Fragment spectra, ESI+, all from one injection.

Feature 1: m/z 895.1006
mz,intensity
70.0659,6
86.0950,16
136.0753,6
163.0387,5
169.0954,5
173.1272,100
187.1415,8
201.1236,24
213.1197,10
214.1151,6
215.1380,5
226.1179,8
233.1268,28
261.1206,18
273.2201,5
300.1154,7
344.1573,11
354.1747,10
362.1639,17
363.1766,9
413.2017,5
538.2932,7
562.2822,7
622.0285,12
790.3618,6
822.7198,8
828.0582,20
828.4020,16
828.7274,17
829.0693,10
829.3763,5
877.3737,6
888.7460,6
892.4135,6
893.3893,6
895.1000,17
Low-mass fragments fit 86.0950 C5H12N+, 70.0659 C4H8N+. Commonly read as 86.0950 (leucine or isoleucine immonium), though other structures fit. Retention time: 4.3 min.

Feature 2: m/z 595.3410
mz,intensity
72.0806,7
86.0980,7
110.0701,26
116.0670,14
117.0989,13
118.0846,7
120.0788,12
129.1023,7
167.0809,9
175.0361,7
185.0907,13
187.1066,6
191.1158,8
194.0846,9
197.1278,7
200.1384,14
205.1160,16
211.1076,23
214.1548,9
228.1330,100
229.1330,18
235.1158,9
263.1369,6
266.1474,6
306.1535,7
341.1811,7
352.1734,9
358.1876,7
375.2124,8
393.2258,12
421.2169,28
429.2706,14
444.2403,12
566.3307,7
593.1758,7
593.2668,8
Low-mass fragments fit 129.1023 C6H13N2O+, 118.0846 C5H12NO2+, 72.0806 C4H10N+. Retention time: 4.2 min.

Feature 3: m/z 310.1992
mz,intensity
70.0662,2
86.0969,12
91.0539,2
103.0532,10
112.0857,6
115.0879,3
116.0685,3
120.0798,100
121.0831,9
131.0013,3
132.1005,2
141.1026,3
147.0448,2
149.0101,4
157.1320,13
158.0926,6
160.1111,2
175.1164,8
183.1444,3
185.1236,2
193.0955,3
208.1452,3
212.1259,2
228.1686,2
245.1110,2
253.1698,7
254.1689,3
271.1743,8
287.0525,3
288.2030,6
Low-mass fragments fit 120.0798 C8H10N+, 103.0532 C8H7+, 86.0969 C5H12N+. Commonly read as 120.0798 (phenylalanine immonium), though other structures fit. Ranked ion formulas (unconfirmed): C17H28NO4+ (47% of fragment height). Retention time: 4.1 min.

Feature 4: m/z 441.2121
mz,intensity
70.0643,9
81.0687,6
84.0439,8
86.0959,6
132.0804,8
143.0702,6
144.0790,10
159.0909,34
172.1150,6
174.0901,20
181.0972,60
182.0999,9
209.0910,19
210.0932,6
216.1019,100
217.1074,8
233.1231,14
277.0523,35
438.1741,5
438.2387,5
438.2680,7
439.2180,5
Ion formula probably C23H29N4O5+. Confidence 0.77. Retention time: 4.6 min.
Assigned peaks: 70.0643 C4H8N+ | 81.0687 C6H9+ | 84.0439 C4H6NO+ | 86.0959 C5H12N+ | 132.0804 C9H10N+ | 143.0702 C7H11O3+ | 144.0790 C10H10N+ | 159.0909 C10H11N2+ | 174.0901 C11H12NO+ | 181.0972 C9H13N2O2+ | 209.0910 C10H13N2O3+ | 216.1019 C13H14NO2+ | 233.1231 C8H17N4O4+

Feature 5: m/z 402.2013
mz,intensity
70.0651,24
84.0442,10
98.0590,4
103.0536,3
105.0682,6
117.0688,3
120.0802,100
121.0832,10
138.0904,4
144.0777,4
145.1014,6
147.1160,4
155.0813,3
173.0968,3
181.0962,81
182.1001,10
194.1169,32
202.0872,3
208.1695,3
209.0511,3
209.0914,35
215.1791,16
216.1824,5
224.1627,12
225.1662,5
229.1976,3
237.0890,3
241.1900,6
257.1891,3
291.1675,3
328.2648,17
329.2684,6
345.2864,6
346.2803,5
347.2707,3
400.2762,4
C21H28N3O5+; most likely C21H27N3O5 as [M+H]+. No structure assigned. Likely class: Carboxylic acids and derivatives. Confidence 0.83. Retention time: 4.5 min.
Assigned peaks: 70.0651 C4H8N+ | 84.0442 C4H6NO+ | 105.0682 C8H9+ | 120.0802 C8H10N+ | 145.1014 C11H13+ | 181.0962 C9H13N2O2+ | 194.1169 C11H16NO2+ | 209.0914 C10H13N2O3+ | 215.1791 C16H23+ | 224.1627 C13H22NO2+
Structure candidates for C21H27N3O5 [M+H]+, most likely first: CCOC(=O)C(Cc1ccccc1)NC(=O)C1CCCN1C(=O)C1CCC(=O)N1 (in silico), p=11% | other, p=89%

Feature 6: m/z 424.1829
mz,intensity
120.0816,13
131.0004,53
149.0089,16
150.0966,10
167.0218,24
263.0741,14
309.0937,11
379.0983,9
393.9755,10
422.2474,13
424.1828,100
The ion is C21H27N3NaO5+. This ion alone may not settle the call. Retention time: 4.5 min.

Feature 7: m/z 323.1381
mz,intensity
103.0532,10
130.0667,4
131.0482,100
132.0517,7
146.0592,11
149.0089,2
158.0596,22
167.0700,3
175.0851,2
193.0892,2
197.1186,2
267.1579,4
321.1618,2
[M+H]+ of C19H18N2O3; best candidate, uncertain: O=C(C=Cc1ccccc1)NCCC1(O)C(=O)Nc2ccccc21. Confidence 0.68. Retention time: 4.6 min.
Assigned peaks: 103.0532 C8H7+ | 131.0482 C9H7O+ | 146.0592 C9H8NO+ | 158.0596 C10H8NO+
Structure candidates for C19H18N2O3 [M+H]+, most likely first: O=C(C=Cc1ccccc1)NCCC1(O)C(=O)Nc2ccccc21, p=68% | other, p=32%

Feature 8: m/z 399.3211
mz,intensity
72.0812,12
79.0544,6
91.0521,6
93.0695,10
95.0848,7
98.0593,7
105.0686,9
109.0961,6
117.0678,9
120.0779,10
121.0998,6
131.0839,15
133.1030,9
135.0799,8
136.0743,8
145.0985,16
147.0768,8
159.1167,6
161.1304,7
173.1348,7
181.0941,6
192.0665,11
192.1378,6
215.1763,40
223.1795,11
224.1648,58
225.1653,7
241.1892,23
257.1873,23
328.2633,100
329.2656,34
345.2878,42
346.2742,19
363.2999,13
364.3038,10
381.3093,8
C22H43N2O4+; most likely C22H42N2O4 as [M+H]+. No structure assigned. Confidence 0.88. Retention time: 4.5 min.
Assigned peaks: 72.0812 C4H10N+ | 79.0544 C6H7+ | 93.0695 C7H9+ | 95.0848 C7H11+ | 98.0593 C5H8NO+ | 105.0686 C8H9+ | 121.0998 C9H13+ | 131.0839 C10H11+ | 135.0799 C9H11O+ | 136.0743 C8H10NO+ | 147.0768 C5H11N2O3+ | 159.1167 C12H15+ | 161.1304 C12H17+ | 192.1378 C12H18NO+ | 223.1795 C13H23N2O+ | 224.1648 C13H22NO2+ | 241.1892 C13H25N2O2+ | 328.2633 C22H34NO+ loss of H9NO3 | 345.2878 C22H37N2O+ loss of 3 H2O | 346.2742 C22H36NO2+ loss of 2 H2O + NH3 | 363.2999 C22H39N2O2+ loss of 2 H2O | 364.3038 C22H40N2O2+• | 381.3093 C22H41N2O3+ loss of H2O

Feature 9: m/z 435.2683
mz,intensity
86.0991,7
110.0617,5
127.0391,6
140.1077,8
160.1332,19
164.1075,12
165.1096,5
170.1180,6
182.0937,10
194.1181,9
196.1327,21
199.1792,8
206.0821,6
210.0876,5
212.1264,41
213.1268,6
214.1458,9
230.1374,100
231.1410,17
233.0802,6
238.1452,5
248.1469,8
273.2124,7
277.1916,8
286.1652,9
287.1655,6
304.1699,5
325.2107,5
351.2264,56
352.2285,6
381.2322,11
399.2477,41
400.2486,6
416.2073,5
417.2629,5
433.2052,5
Neutral losses: 2 H2O to 399.2477. Low-mass fragments fit 160.1332 C8H18NO2+. Retention time: 4.2 min.

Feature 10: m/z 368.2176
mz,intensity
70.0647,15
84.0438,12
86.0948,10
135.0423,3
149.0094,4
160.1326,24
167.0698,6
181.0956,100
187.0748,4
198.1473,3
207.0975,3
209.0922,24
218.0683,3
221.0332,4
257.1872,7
C18H30N3O5+; most likely C18H29N3O5 as [M+H]+. No structure assigned. Confidence 0.73. Retention time: 4.3 min.
Assigned peaks: 70.0647 C4H8N+ | 84.0438 C4H6NO+ | 86.0948 C5H12N+ | 160.1326 C8H18NO2+ | 167.0698 C9H11O3+ | 181.0956 C9H13N2O2+ | 187.0748 C12H11O2+ | 209.0922 C10H13N2O3+

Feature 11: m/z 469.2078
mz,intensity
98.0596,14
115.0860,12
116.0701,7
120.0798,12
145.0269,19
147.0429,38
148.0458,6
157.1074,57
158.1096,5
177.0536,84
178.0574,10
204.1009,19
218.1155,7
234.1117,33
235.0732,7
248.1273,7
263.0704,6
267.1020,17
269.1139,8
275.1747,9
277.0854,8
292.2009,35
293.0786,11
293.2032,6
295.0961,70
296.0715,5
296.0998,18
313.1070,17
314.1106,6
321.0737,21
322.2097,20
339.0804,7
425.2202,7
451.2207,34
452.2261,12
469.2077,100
Probably not a sample metabolite as such: calcium adduct ion, CaC18H36N3O7Na+. Confidence 0.50. Retention time: 3.9 min.

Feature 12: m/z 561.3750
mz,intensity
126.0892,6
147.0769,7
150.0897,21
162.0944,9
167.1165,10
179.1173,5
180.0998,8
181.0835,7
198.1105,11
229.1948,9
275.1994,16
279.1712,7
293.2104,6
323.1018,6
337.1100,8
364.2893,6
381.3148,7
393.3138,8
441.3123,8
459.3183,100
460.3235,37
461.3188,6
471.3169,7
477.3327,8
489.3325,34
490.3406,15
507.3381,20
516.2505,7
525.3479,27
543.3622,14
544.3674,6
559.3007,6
Neutral losses: H2O to 543.3622. Ranked ion formulas (unconfirmed): C28H53N2O9+ (86% of fragment height). Retention time: 4.7 min.

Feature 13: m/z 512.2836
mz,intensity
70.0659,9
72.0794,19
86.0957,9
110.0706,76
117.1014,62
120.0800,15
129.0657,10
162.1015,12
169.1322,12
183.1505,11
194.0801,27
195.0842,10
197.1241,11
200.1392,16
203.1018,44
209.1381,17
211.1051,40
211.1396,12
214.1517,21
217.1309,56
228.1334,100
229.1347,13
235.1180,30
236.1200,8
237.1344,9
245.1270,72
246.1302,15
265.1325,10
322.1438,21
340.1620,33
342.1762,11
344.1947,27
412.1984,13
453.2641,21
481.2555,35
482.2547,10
Low-mass fragments fit 120.0800 C8H10N+, 117.1014 C5H13N2O+, 86.0957 C5H12N+, 72.0794 C4H10N+, 70.0659 C4H8N+. Retention time: 4.1 min.

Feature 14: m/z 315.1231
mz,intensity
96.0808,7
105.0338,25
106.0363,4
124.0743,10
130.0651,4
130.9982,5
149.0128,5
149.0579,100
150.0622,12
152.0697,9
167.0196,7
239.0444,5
[M+H]+ of C18H18O5; best candidate, uncertain: Diethylene glycol dibenzoate, O=C(OCCOCCOC(=O)c1ccccc1)c1ccccc1. A better scan would help confirm this. Confidence 0.66. Retention time: 4.7 min.
Assigned peaks: 105.0338 C7H5O+ | 149.0579 C9H9O2+
Structure candidates for C18H18O5 [M+H]+, most likely first: Diethylene glycol dibenzoate, O=C(OCCOCCOC(=O)c1ccccc1)c1ccccc1, p=66% | other, p=34%

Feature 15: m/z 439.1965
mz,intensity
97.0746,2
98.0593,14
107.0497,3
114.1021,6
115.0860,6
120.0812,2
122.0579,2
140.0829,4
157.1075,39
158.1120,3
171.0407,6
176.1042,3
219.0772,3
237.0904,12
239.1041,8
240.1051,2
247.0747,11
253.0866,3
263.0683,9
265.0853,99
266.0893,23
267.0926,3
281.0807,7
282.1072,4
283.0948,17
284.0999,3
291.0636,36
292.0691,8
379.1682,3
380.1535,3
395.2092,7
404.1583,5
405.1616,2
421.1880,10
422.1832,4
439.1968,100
Tentatively NC(N)=NCCCCNC(=O)C1c2cc(C=CC(=O)O)ccc2OC1c1ccc(O)cc1 or a related isomer (C23H26N4O5, [M+H]+). Confidence 0.51. Retention time: 4.0 min.
Assigned peaks: 98.0593 C5H8NO+ | 114.1021 C5H12N3+ | 115.0860 C5H11N2O+ | 157.1075 C6H13N4O+ | 237.0904 C16H13O2+ | 247.0747 C17H11O2+ | 263.0683 C17H11O3+ | 265.0853 C17H13O3+ | 281.0807 C17H13O4+ | 282.1072 C12H16N3O5+ | 283.0948 C17H15O4+ | 291.0636 C18H11O4+ | 404.1583 C23H22N3O4+ loss of H2O + NH3 | 439.1968 C23H27N4O5+ precursor
Structure candidates for C23H26N4O5 [M+H]+, most likely first: NC(N)=NCCCCNC(=O)C1c2cc(C=CC(=O)O)ccc2OC1c1ccc(O)cc1, p=38% | NC(N)=NCCCCNC(=O)C=Cc1ccc2c(c1)C(C(=O)O)C(c1ccc(O)cc1)O2, p=7% | N=C(N)NCCCCNC(=O)C1C(=Cc2ccc(O)cc2)C(=O)OC1c1ccc(O)cc1 (in silico), p=3% | other, p=52%

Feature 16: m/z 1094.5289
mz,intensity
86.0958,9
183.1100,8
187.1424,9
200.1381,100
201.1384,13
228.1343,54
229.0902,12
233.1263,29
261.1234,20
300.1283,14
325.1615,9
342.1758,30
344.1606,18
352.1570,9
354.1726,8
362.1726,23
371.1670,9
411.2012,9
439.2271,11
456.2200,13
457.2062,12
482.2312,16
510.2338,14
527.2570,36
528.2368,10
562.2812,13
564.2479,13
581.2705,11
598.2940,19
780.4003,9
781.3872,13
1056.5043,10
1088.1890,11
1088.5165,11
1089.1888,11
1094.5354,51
Low-mass fragments fit 86.0958 C5H12N+. Retention time: 4.3 min.

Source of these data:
Source given for the study: food metagenome
Mass spectrometer: maXis
Sample: beverage category: beer; material: home brewed beer; extract: ethanol extraction; method: C18 RP-UHPLC, positive mode, Bruker maXis Impact
Title: GFOP beverage
